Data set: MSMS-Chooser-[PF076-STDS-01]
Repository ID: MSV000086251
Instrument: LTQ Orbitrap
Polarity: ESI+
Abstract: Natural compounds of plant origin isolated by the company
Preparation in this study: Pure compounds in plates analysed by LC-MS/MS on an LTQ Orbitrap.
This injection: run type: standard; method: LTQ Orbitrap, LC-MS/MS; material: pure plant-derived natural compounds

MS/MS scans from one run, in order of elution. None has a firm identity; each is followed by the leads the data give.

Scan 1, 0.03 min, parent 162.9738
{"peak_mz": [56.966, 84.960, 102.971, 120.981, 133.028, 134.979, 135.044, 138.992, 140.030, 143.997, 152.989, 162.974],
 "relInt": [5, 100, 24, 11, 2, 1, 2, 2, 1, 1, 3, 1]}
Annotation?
Reads as inorganic or metal-containing ion.

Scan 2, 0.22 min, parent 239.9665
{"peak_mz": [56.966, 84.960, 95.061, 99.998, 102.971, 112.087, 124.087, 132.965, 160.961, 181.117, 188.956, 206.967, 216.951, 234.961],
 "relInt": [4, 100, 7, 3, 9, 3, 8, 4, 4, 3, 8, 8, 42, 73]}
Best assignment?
Reads as inorganic or metal-containing ion.

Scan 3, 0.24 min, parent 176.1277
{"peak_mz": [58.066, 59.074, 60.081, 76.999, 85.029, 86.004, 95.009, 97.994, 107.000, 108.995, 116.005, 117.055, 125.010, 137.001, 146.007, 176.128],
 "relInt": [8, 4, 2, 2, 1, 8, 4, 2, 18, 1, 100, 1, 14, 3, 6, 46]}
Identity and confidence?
Ion formula C8H18NO3+; adduct and structure open. Much of the strong signal is not assigned to this ion.

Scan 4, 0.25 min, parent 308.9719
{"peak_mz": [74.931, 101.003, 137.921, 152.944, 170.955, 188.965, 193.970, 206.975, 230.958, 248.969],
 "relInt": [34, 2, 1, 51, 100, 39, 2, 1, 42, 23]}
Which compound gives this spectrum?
Reads as inorganic or metal-containing ion.

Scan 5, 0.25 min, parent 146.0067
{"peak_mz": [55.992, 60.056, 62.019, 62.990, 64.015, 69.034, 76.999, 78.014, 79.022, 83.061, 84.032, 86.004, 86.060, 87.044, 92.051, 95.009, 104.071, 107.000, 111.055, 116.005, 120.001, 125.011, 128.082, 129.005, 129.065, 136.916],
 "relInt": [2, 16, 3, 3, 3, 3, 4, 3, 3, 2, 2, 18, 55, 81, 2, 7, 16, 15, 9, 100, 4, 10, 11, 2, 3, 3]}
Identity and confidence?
Not annotated.

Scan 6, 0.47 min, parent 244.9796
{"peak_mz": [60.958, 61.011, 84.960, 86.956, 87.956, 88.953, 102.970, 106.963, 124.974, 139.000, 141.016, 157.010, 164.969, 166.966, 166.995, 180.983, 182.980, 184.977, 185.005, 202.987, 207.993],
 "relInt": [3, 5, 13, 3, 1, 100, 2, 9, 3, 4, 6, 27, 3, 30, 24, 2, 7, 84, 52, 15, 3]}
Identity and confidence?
Reads as inorganic or metal-containing ion.

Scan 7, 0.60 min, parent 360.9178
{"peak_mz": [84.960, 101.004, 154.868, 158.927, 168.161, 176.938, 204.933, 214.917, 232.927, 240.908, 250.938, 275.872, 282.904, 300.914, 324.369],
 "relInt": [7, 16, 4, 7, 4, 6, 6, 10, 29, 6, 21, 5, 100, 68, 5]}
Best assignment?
Reads as inorganic or metal-containing ion.

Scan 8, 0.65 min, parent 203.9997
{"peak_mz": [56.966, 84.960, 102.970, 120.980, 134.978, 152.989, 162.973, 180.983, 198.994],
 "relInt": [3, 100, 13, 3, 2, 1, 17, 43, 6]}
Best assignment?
Reads as inorganic or metal-containing ion.

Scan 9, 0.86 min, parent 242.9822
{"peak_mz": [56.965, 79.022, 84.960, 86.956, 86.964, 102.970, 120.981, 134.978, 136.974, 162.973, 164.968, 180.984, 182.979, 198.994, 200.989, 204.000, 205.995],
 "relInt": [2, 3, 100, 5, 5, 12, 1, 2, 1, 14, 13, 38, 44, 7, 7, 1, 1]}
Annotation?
Reads as inorganic or metal-containing ion.

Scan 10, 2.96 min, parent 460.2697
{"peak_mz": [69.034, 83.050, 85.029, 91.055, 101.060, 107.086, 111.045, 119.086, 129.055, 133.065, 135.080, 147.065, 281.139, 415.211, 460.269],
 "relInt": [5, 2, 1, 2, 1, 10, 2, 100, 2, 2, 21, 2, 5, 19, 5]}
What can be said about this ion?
Losses from the precursor: C2H7N to 415.211. Candidate ion formulas, none certain: C26H38NO6+ (score 0.62, explains 100%). Assuming C26H38NO6+: assigned ions: 415.211 C24H31O6+, 281.139 C15H21O5+, 135.080 C9H11O+, 119.086 C9H11+, 107.086 C8H11+, 69.034 C4H5O+. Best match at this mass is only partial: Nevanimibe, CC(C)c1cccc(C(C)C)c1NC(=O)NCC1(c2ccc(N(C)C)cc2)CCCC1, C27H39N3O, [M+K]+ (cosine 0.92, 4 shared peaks).

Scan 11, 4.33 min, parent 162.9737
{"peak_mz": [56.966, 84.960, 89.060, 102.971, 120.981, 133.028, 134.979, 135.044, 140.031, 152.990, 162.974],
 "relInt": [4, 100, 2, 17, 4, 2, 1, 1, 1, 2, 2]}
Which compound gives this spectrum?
Reads as inorganic or metal-containing ion.

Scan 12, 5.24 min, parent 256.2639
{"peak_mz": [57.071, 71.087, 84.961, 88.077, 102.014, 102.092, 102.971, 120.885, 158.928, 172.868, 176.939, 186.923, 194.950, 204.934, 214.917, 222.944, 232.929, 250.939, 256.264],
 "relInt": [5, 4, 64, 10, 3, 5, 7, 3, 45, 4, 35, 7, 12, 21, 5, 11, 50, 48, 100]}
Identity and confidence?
Ion formula C16H34NO+; adduct and structure open. Much of the strong signal is not assigned to this ion.

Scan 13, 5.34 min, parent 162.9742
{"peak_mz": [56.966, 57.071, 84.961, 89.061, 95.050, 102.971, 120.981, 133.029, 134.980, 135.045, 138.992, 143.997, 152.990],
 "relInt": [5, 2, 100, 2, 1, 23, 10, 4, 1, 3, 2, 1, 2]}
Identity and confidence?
Reads as inorganic or metal-containing ion.

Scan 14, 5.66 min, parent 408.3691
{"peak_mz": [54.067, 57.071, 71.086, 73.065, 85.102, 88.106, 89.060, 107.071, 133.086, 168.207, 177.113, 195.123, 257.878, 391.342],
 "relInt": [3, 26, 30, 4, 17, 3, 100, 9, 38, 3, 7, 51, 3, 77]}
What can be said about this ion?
[M+NH4]+ of C22H46O5; a weak lead is 2-[2-[2-(2-tetradecoxyethoxy)ethoxy]ethoxy]ethanol, CCCCCCCCCCCCCCOCCOCCOCCOCCO or something close to it. Likely class: Organooxygen compounds.
Structure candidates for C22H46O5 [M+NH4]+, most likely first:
2-[2-[2-(2-tetradecoxyethoxy)ethoxy]ethoxy]ethanol, CCCCCCCCCCCCCCOCCOCCOCCOCCO: 0.69
other: 0.31
Assigned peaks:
57.071 C4H9+
71.086 C5H11+
73.065 C4H9O+
85.102 C6H13+
107.071 C4H11O3+
195.123 C8H19O5+
391.342 C22H47O5+ (loss of NH3)

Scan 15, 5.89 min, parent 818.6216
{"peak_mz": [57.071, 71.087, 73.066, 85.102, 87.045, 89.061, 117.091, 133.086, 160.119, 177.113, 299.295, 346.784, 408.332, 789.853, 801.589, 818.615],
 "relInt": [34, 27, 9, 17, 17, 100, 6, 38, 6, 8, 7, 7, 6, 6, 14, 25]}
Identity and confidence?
[M+NH4]+ of C41H84O14; a weak lead is CCCCCCCCCCCCCCCOCCOCCOCCOCCOCCOCCOCCOCCOCCOCCOCCOCCOCCO or something close to it. Likely class: Organooxygen compounds.
Structure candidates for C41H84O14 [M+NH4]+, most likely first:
CCCCCCCCCCCCCCCOCCOCCOCCOCCOCCOCCOCCOCCOCCOCCOCCOCCOCCO: 0.51
other: 0.49
Assigned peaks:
57.071 C4H9+
71.087 C5H11+
73.066 C4H9O+
85.102 C6H13+
87.045 C4H7O2+
89.061 C4H9O2+
117.091 C6H13O2+
133.086 C6H13O3+
177.113 C8H17O4+
299.295 C19H39O2+
408.332 C21H46NO6+
818.615 C41H88NO14+ precursor

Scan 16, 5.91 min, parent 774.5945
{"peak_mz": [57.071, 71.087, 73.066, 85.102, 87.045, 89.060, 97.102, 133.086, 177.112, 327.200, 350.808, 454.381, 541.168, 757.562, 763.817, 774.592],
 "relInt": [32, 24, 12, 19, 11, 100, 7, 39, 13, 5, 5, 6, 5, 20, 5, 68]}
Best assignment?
[M+NH4]+ of C39H80O13; a weak lead is CCCCCCCCCCCCCCCOCCOCCOCCOCCOCCOCCOCCOCCOCCOCCOCCOCCO or something close to it. Likely class: Organooxygen compounds.
Structure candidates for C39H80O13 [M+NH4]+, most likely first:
CCCCCCCCCCCCCCCOCCOCCOCCOCCOCCOCCOCCOCCOCCOCCOCCOCCO: 0.56
other: 0.44
Assigned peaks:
57.071 C4H9+
71.087 C5H11+
73.066 C4H9O+
85.102 C6H13+
87.045 C4H7O2+
89.060 C4H9O2+
97.102 C7H13+
133.086 C6H13O3+
177.112 C8H17O4+
774.592 C39H84NO13+ precursor
